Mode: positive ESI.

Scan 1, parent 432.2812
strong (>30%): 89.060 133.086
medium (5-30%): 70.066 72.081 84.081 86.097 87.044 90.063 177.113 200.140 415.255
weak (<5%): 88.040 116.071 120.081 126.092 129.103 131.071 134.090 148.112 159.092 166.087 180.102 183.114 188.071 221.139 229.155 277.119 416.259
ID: [M+NH4]+ of C18H38O10, probably Nonaethylene glycol, OCCOCCOCCOCCOCCOCCOCCOCCOCCO. (p = 0.82). Retention 2.9 min.
Possible structures for C18H38O10 [M+NH4]+ (probability): Nonaethylene glycol, OCCOCCOCCOCCOCCOCCOCCOCCOCCO, p=0.82; something else, p=0.18
Assigned peaks: 87.044 C4H7O2+; 89.060 C4H9O2+ from *CCOCCO; 133.086 C6H13O3+ from *CCOCCOCCO; 177.113 C8H17O4+ from *CCOCCOCCOCCO; 415.255 C18H39O10+

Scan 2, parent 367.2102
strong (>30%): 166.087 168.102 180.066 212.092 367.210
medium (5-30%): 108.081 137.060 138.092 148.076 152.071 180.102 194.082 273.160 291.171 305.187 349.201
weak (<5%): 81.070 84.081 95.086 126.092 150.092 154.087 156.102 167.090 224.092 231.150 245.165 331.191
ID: The ion is C18H32NaO6+. This ion alone may not settle the call. Much of the strong signal is not assigned to this ion. Retention 3.2 min.

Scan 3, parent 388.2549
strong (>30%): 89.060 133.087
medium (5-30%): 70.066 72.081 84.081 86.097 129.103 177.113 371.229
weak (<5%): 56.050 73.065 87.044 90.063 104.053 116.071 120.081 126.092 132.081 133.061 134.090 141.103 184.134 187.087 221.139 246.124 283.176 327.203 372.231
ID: [M+NH4]+ of C16H34O9, probably Octaethylene glycol, OCCOCCOCCOCCOCCOCCOCCOCCO. (p = 0.88). Retention 2.6 min.
Possible structures for C16H34O9 [M+NH4]+ (probability): Octaethylene glycol, OCCOCCOCCOCCOCCOCCOCCOCCO, p=0.88; something else, p=0.12
Assigned peaks: 87.044 C4H7O2+; 89.060 C4H9O2+ from *CCOCCO; 133.087 C6H13O3+ from *CCOCCOCCO; 177.113 C8H17O4+ from *CCOCCOCCOCCO; 371.229 C16H35O9+

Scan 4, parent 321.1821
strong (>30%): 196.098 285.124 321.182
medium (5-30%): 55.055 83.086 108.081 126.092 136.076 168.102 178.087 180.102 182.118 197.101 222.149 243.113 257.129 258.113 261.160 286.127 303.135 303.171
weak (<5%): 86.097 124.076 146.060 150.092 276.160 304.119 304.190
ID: Ion formula probably C17H25N2O4+. This scan alone may not settle the call. (p = 0.79). Retention 2.9 min.
Assigned peaks: 55.055 C4H7+; 83.086 C6H11+; 108.081 C7H10N+; 126.092 C7H12NO+; 136.076 C8H10NO+; 168.102 C9H14NO2+; 178.087 C10H12NO2+; 180.102 C10H14NO2+; 182.118 C10H16NO2+; 196.098 C10H14NO3+; 222.149 C13H20NO2+; 243.113 C14H15N2O2+; 257.129 C15H17N2O2+; 258.113 C15H16NO3+; 261.160 C15H21N2O2+; 276.160 C16H22NO3+; 303.171 C17H23N2O3+; 321.182 precursor

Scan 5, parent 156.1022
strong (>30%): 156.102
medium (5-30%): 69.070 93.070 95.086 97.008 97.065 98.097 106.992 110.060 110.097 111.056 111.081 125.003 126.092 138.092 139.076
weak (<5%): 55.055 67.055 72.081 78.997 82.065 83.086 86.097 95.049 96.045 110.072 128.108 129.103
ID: Ion C8H14NO2+, likely [M+H]+ of C8H13NO2; structure open. (p = 0.79). Retention 2.2 min.
Assigned peaks: 55.055 C4H7+; 67.055 C5H7+; 69.070 C5H9+; 72.081 C4H10N+; 82.065 C5H8N+; 83.086 C6H11+; 86.097 C5H12N+; 93.070 C7H9+; 95.049 C6H7O+; 95.086 C7H11+; 96.045 C5H6NO+; 97.065 C6H9O+; 98.097 C6H12N+; 110.060 C6H8NO+; 110.097 C7H12N+; 111.081 C7H11O+; 126.092 C7H12NO+; 128.108 C7H14NO+; 138.092 C8H12NO+; 139.076 C8H11O2+; 156.102 precursor

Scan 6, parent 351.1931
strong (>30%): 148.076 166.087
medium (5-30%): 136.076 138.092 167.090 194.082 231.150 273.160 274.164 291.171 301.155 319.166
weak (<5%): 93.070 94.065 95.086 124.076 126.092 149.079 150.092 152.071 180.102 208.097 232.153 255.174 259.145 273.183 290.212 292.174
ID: Ion formula probably C18H27N2O5+. (p = 0.64). Retention 3.2 min.
Assigned peaks: 95.086 C7H11+; 136.076 C8H10NO+; 138.092 C8H12NO+; 148.076 C9H10NO+; 166.087 C9H12NO2+; 194.082 C10H12NO3+; 231.150 C14H19N2O+; 259.145 C15H19N2O2+; 273.160 C16H21N2O2+; 291.171 C16H23N2O3+; 301.155 C17H21N2O3+; 319.166 C17H23N2O4+

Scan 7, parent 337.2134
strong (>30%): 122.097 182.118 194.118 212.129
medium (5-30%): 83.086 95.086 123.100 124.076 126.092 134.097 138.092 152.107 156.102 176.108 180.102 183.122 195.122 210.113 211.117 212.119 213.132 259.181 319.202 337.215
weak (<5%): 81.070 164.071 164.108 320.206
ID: Ion C18H29N2O4+, likely [M+H]+ of C18H28N2O4; structure open. This scan alone may not settle the call. (p = 0.70). Retention 3.4 min.
Assigned peaks: 81.070 C6H9+; 83.086 C6H11+; 95.086 C7H11+; 122.097 C8H12N+; 124.076 C7H10NO+; 126.092 C7H12NO+; 134.097 C9H12N+; 138.092 C8H12NO+; 152.107 C9H14NO+; 156.102 C8H14NO2+; 164.071 C9H10NO2+; 176.108 C11H14NO+; 180.102 C10H14NO2+; 182.118 C10H16NO2+; 194.118 C11H16NO2+; 210.113 C11H16NO3+; 212.129 C11H18NO3+; 259.181 C16H23N2O+; 319.202 C18H27N2O3+; 337.215 precursor

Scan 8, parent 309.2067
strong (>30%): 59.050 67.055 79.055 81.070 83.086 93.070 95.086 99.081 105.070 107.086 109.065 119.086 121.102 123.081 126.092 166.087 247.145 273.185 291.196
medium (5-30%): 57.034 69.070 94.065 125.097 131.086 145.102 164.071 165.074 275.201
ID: The ion is C18H29O4+. (p = 1.00). Retention 3.1 min.
Assigned peaks: 57.034 C3H5O+; 59.050 C3H7O+; 67.055 C5H7+; 69.070 C5H9+; 79.055 C6H7+; 81.070 C6H9+; 83.086 C6H11+; 93.070 C7H9+; 95.086 C7H11+; 99.081 C6H11O+; 105.070 C8H9+; 107.086 C8H11+; 109.065 C7H9O+; 119.086 C9H11+; 121.102 C9H13+; 123.081 C8H11O+; 125.097 C8H13O+; 131.086 C10H11+; 145.102 C11H13+; 273.185 C18H25O2+; 291.196 C18H27O3+

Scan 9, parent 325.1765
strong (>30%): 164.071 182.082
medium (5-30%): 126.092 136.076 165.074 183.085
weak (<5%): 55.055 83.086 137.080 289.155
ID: Ion formula probably C16H25N2O5+. This ion alone may not settle the call. (p = 0.77). Retention 2.7 min.
Assigned peaks: 126.092 C7H12NO+; 136.076 C8H10NO+; 164.071 C9H10NO2+; 182.082 C9H12NO3+

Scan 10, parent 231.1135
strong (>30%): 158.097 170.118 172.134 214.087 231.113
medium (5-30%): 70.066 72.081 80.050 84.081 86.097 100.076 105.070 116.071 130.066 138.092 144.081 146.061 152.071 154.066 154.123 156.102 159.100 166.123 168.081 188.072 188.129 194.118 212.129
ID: Likely Tetrahydroharman-3-carboxylic acid, CC1NC(C(=O)O)Cc2c1[nH]c1ccccc21 or a close isomer (C13H14N2O2, [M+H]+). (p = 0.79). Retention 2.2 min.
Possible structures for C13H14N2O2 [M+H]+ (probability): Tetrahydroharman-3-carboxylic acid, CC1NC(C(=O)O)Cc2c1[nH]c1ccccc21, p=0.49; CC1c2c([nH]c3ccccc23)CNC1C(=O)O, p=0.03; something else, p=0.48
Assigned peaks: 70.066 C4H8N+; 72.081 C4H10N+; 80.050 C5H6N+; 84.081 C5H10N+; 100.076 C5H10NO+; 105.070 C8H9+; 116.071 C5H10NO2+; 130.066 C9H8N+; 138.092 C8H12NO+; 144.081 C10H10N+; 146.061 C9H8NO+; 152.071 C8H10NO2+; 154.066 C11H8N+; 158.097 C11H12N+; 168.081 C12H10N+; 188.072 C11H10NO2+; 214.087 C13H12NO2+; 231.113 precursor

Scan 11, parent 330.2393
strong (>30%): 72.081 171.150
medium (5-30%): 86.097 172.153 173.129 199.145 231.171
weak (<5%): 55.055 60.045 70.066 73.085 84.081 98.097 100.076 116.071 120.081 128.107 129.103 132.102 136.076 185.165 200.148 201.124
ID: Ion C16H32N3O4+, likely [M+H]+ of C16H31N3O4; structure open. (p = 0.98). Retention 2.5 min.
Possible structures for C16H31N3O4 [M+H]+ (probability): Val-Val-Leu, CC(C)CC(NC(=O)C(NC(=O)C(N)C(C)C)C(C)C)C(=O)O, p=0.29; Val-Val-Ile, CCC(C)C(NC(=O)C(NC(=O)C(N)C(C)C)C(C)C)C(=O)O, p=0.18; something else, p=0.53
Assigned peaks: 72.081 C4H10N+; 86.097 C5H12N+; 171.150 C9H19N2O+; 173.129 C8H17N2O2+; 199.145 C10H19N2O2+; 231.171 C11H23N2O3+

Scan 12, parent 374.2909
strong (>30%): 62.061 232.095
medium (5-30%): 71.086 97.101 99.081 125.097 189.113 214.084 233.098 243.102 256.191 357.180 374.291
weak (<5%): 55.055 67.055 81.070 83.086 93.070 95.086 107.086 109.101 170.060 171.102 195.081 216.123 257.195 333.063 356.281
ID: Ion formula probably C20H40NO5+. Much of the strong signal is not assigned to this ion. Retention 3.4 min.

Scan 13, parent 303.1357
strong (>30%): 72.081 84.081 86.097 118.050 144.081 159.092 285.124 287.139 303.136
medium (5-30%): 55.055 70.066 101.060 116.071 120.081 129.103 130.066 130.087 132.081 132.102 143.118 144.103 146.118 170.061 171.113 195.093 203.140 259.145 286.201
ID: Ion C16H19N2O4+, likely [M+H]+ of C16H18N2O4; structure open. (p = 0.75). Retention 2.3 min.
Possible structures for C16H18N2O4 [M+H]+ (probability): CC(=O)CCC(=O)NC(Cc1c[nH]c2ccccc12)C(=O)O (in silico), p=0.07; 3-(1H-indol-3-yl)-2-(5-oxopentanoylamino)propanoic acid, O=CCCCC(=O)NC(Cc1c[nH]c2ccccc12)C(=O)O, p=0.03; something else, p=0.90
Assigned peaks: 55.055 C4H7+; 70.066 C4H8N+; 72.081 C4H10N+; 84.081 C5H10N+; 86.097 C5H12N+; 101.060 C5H9O2+; 116.071 C5H10NO2+; 118.050 C4H8NO3+; 120.081 C8H10N+; 129.103 C6H13N2O+; 130.066 C9H8N+; 130.087 C6H12NO2+; 132.081 C9H10N+; 132.102 C6H14NO2+; 144.081 C10H10N+; 144.103 C7H14NO2+; 159.092 C10H11N2+; 170.061 C11H8NO+; 171.113 C8H15N2O2+; 195.093 C13H11N2+; 259.145 C15H19N2O2+; 285.124 C16H17N2O3+; 303.136 precursor

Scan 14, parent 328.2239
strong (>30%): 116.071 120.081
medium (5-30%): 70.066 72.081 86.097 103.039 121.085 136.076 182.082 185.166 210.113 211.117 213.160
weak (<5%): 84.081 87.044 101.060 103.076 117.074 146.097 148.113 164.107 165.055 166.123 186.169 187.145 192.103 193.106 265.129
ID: Tentatively Leu-Val-Pro, CC(C)CC(N)C(=O)NC(C(=O)N1CCCC1C(=O)O)C(C)C or a related isomer (C16H29N3O4, [M+H]+). (p = 0.52). Retention 2.2 min.
Possible structures for C16H29N3O4 [M+H]+ (probability): Val-Ile-Pro, CCC(C)C(NC(=O)C(N)C(C)C)C(=O)N1CCCC1C(=O)O, p=0.15; Val-Leu-Pro, CC(C)CC(NC(=O)C(N)C(C)C)C(=O)N1CCCC1C(=O)O, p=0.14; Leu-Val-Pro, CC(C)CC(N)C(=O)NC(C(=O)N1CCCC1C(=O)O)C(C)C, p=0.08; Ile-Val-Pro, CCC(C)C(N)C(=O)NC(C(=O)N1CCCC1C(=O)O)C(C)C, p=0.05; something else, p=0.58
Assigned peaks: 70.066 C4H8N+; 72.081 C4H10N+; 86.097 C5H12N+; 103.039 C4H7O3+; 116.071 C5H10NO2+; 120.081 C8H10N+; 136.076 C8H10NO+; 165.055 C9H9O3+; 182.082 C9H12NO3+; 185.166 C10H21N2O+; 210.113 C11H16NO3+; 213.160 C11H21N2O2+

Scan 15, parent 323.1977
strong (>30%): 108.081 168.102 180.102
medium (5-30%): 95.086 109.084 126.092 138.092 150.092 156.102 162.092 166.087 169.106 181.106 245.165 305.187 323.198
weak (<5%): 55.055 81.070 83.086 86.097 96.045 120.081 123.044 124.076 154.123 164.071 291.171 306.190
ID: Ion formula probably C17H27N2O4+. (p = 0.64). Retention 3.2 min.
Assigned peaks: 95.086 C7H11+; 96.045 C5H6NO+; 108.081 C7H10N+; 124.076 C7H10NO+; 126.092 C7H12NO+; 138.092 C8H12NO+; 150.092 C9H12NO+; 156.102 C8H14NO2+; 162.092 C10H12NO+; 166.087 C9H12NO2+; 168.102 C9H14NO2+; 180.102 C10H14NO2+; 245.165 C15H21N2O+; 305.187 C17H25N2O3+; 323.198 precursor

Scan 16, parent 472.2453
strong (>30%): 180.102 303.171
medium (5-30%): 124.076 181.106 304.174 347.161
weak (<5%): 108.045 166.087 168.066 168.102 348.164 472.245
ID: Formula candidates: C25H34N3O6+, score 0.55. If right, neutral C25H33N3O6, [M+H]+. Under C25H34N3O6+: fragments: 347.161 C18H23N2O5+, 303.171 C17H23N2O3+, 180.102 C10H14NO2+, 168.066 C8H10NO3+, 124.076 C7H10NO+. Retention 3.4 min.

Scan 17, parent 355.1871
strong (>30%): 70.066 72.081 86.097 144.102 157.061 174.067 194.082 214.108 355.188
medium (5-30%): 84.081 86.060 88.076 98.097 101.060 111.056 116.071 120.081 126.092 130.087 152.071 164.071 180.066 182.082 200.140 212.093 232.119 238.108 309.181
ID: Ion C17H27N2O6+, likely [M+H]+ of C17H26N2O6; structure open. (p = 0.75). Retention 2.4 min.
Assigned peaks: 70.066 C4H8N+; 72.081 C4H10N+; 84.081 C5H10N+; 86.060 C4H8NO+; 86.097 C5H12N+; 88.076 C4H10NO+; 98.097 C6H12N+; 101.060 C5H9O2+; 111.056 C5H7N2O+; 116.071 C5H10NO2+; 120.081 C8H10N+; 126.092 C7H12NO+; 130.087 C6H12NO2+; 144.102 C7H14NO2+; 152.071 C8H10NO2+; 157.061 C6H9N2O3+; 164.071 C9H10NO2+; 180.066 C9H10NO3+; 182.082 C9H12NO3+; 194.082 C10H12NO3+; 212.093 C10H14NO4+; 214.108 C10H16NO4+; 232.119 C10H18NO5+; 238.108 C12H16NO4+; 309.181 C16H25N2O4+; 355.188 precursor

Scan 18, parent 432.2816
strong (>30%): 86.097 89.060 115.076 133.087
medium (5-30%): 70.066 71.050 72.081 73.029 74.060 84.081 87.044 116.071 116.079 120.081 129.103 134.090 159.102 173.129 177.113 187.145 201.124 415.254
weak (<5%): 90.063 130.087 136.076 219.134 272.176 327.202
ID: Ion formula probably C18H42NO10+. This ion alone may not settle the call. (p = 0.83). Retention 2.4 min.
Assigned peaks: 71.050 C4H7O+; 73.029 C3H5O2+; 87.044 C4H7O2+; 89.060 C4H9O2+; 115.076 C6H11O2+; 133.087 C6H13O3+; 159.102 C8H15O3+; 177.113 C8H17O4+; 327.202 C14H31O8+; 415.254 C18H39O10+

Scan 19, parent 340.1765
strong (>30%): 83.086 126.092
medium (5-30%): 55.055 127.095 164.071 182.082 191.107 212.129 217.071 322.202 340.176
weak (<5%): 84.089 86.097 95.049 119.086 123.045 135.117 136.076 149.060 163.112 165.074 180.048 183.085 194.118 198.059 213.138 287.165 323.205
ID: Ion formula probably C17H26NO6+. This scan alone may not settle the call. (p = 0.83). Retention 3.2 min.
Assigned peaks: 55.055 C4H7+; 83.086 C6H11+; 126.092 C7H12NO+; 164.071 C9H10NO2+; 182.082 C9H12NO3+; 191.107 C12H15O2+; 212.129 C11H18NO3+; 217.071 C9H13O6+; 340.176 precursor

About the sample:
Sample origin: Homo sapiens
MS platform: Q Exactive
Method: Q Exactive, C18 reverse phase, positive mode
Treatment: vegan diet
Extract: methanol-water (1:1)
Material form: lyophilized
Material: feces
Project: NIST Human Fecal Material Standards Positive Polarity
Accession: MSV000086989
